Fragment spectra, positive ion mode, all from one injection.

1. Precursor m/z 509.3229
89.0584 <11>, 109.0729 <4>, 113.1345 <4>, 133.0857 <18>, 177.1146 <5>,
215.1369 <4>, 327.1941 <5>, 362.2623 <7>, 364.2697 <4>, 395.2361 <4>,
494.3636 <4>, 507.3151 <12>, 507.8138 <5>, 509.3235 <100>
No confident formula. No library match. Retention time: 6.9 min.

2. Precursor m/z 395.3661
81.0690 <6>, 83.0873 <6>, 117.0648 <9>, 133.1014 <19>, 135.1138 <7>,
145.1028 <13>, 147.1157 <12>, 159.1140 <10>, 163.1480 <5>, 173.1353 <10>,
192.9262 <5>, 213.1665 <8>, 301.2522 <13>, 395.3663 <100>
Composition C29H47+; not identified further. This scan alone may not settle the call. Retention time: 7.1 min.

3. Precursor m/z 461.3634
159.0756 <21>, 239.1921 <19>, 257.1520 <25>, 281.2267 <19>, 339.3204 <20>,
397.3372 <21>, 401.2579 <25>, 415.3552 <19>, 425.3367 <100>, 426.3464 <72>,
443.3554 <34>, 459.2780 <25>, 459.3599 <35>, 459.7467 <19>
Ion formula probably C29H49O4+. Retention time: 7.1 min.

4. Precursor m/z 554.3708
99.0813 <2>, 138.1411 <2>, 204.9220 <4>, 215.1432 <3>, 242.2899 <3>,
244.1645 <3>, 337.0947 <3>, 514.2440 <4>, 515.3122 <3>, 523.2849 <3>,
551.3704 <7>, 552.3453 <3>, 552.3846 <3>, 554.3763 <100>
By mass alone: 99.0813 C6H11O+. No confident formula. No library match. Retention time: 7.0 min.

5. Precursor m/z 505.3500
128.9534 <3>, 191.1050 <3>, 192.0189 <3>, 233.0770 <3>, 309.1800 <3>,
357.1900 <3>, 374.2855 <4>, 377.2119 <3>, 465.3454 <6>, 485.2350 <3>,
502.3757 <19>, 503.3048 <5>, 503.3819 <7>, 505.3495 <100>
Ion formula probably C30H49O6+. This scan alone may not settle the call. Retention time: 7.1 min.

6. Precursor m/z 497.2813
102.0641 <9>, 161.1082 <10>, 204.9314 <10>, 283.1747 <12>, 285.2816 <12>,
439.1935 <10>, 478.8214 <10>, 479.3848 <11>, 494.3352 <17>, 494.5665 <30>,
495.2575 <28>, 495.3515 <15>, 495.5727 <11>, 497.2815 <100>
Ion formula probably C28H43NaO4P+. This ion alone may not settle the call. Retention time: 7.1 min.

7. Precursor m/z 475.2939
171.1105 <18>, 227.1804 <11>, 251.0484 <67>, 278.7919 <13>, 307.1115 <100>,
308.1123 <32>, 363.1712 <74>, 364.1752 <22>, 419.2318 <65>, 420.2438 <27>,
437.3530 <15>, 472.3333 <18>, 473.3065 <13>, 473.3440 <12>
Precursor loses C4H8 to 419.2318. Ion formula probably C28H40N2NaO3+. Retention time: 7.1 min.

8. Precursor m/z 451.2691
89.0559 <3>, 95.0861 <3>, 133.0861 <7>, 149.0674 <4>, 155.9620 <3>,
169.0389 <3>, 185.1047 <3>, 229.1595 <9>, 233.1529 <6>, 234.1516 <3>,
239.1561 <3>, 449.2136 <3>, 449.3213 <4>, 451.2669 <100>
By mass alone: 133.0861 C6H13O3+, 95.0861 C7H11+. No confident formula. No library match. Retention time: 7.0 min.

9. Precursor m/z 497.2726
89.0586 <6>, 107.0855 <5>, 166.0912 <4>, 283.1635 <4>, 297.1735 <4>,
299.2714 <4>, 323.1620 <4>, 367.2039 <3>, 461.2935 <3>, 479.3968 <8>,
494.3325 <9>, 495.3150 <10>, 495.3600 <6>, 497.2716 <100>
Ion formula probably C28H42NaO4S+. This scan alone may not settle the call. Retention time: 6.8 min.

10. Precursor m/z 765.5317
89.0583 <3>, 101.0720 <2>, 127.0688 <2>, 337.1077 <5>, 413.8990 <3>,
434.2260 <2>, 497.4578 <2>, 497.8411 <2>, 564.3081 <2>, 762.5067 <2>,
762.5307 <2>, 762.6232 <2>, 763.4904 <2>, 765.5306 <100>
Ion formula probably C38H78NaO13+. This ion alone may not settle the call. Retention time: 6.9 min.

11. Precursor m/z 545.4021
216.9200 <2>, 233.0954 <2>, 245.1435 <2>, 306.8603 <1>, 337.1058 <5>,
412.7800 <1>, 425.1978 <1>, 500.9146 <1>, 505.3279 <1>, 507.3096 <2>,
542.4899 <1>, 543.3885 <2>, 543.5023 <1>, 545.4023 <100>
No confident formula. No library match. Retention time: 6.8 min.

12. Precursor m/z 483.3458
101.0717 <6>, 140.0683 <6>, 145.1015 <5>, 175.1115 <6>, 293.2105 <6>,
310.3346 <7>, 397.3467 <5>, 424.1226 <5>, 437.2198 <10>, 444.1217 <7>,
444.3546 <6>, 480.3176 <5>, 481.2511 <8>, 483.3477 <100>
Precursor loses C3H2O3 to 397.3467. Ion formula probably C31H47O4+. This scan alone may not settle the call. Retention time: 7.1 min.

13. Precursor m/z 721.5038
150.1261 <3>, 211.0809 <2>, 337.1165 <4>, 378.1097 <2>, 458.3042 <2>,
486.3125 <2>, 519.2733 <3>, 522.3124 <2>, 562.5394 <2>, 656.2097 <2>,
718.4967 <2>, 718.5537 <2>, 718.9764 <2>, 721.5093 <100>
Ion formula probably C36H74NaO12+. This ion alone may not settle the call. Retention time: 7.1 min.

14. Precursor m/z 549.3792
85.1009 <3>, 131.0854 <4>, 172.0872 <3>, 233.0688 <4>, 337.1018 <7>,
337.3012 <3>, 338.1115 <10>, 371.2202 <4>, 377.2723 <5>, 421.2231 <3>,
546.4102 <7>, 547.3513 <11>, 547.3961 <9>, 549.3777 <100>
Ion formula probably C32H53O7+. This scan alone may not settle the call. Retention time: 7.1 min.

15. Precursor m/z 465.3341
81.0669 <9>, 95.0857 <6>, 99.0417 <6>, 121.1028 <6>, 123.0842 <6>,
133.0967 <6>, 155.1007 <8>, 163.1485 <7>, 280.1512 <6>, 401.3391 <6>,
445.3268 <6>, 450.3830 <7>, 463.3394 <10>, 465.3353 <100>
Ion formula probably C29H46NaO3+. Retention time: 7.0 min.

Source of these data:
Organism: Homo sapiens
MS platform: maXis
Preparation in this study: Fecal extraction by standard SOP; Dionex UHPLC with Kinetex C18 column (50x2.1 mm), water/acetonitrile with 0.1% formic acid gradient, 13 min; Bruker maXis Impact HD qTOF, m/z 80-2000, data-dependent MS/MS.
Sample metadata: material: feces
Study: Danone fermentation study
